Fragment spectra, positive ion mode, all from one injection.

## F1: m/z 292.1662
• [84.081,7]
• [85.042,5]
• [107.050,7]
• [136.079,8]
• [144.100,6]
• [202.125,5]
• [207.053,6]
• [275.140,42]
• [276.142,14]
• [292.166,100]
Tentative composition C15H22N3O3+. Retention 0.5 min.

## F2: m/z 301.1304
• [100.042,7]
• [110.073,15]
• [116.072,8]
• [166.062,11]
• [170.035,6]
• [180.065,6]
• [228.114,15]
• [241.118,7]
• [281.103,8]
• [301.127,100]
No formula scored well. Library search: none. Retention 0.5 min.

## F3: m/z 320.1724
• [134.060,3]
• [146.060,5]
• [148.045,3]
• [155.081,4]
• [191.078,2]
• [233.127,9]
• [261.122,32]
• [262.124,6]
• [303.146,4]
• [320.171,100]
Losses from the precursor: NH3 to 303.146. No formula scored well. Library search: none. Retention 0.6 min.

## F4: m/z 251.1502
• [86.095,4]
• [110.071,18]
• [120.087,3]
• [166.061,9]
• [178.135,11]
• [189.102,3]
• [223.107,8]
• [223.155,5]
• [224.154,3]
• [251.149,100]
Likely formula C12H18N4O2 ([M+H]+, ion C12H19N4O2+). Retention 0.6 min.

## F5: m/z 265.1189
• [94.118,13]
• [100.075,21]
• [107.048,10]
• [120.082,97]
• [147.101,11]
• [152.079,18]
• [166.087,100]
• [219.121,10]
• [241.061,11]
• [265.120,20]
Small ions: 147.101 C7H15O3+, 100.075 C5H10NO+. No formula scored well. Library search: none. Retention 0.7 min.

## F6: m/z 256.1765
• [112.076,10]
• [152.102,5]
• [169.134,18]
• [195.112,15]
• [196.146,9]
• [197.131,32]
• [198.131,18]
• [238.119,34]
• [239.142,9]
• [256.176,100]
Small ions: 169.134 C9H17N2O+. No formula scored well. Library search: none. Retention 0.8 min.

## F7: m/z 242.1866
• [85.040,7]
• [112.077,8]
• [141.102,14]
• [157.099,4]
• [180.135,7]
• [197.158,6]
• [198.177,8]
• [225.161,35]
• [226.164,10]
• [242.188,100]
Small ions: 141.102 C7H13N2O+. No formula scored well. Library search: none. Retention 1.1 min.

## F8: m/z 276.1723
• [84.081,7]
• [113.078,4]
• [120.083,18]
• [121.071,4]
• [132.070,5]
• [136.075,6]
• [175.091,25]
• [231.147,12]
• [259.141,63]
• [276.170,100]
Small ions: 136.075 C8H10NO+, 84.081 C5H10N+. No formula scored well. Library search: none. Retention 1.3 min.

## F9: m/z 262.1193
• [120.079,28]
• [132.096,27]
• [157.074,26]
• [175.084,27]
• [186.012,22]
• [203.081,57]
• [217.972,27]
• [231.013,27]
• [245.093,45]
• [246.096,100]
Tentative composition C13H16N3O3+. The call may need more than this one scan. Retention 1.7 min.

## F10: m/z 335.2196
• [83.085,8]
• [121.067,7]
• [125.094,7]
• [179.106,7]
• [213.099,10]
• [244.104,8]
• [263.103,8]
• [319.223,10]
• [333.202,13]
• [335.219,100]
Tentative composition C18H32NaO4+. Retention 4.4 min.

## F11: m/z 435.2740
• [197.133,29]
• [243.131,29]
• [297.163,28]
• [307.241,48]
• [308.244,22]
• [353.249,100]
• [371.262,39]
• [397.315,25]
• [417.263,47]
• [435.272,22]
Ion formula C25H39O6+; adduct and structure open. Retention 4.5 min.

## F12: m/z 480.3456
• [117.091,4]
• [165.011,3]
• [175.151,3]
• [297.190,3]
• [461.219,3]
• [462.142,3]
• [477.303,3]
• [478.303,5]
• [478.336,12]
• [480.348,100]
Small ions: 117.091 C6H13O2+. No formula scored well. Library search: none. Retention 4.5 min.

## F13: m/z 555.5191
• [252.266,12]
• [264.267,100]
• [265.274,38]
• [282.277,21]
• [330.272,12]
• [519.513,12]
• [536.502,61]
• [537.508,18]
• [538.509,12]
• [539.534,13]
Tentative composition C34H68NO4+. The selected precursor is its M+1 isotope peak. Retention 9.5 min.

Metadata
Species: Homo sapiens
Instrument: maXis impact HD
Study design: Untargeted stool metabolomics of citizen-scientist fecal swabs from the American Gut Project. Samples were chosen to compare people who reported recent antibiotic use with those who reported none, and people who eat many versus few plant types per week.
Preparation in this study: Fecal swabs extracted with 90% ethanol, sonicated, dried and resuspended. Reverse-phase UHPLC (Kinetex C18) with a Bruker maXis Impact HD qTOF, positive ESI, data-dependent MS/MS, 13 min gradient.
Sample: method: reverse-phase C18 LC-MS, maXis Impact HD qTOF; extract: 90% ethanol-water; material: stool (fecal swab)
Data set: American Gut Phase 1 - Metabolomics
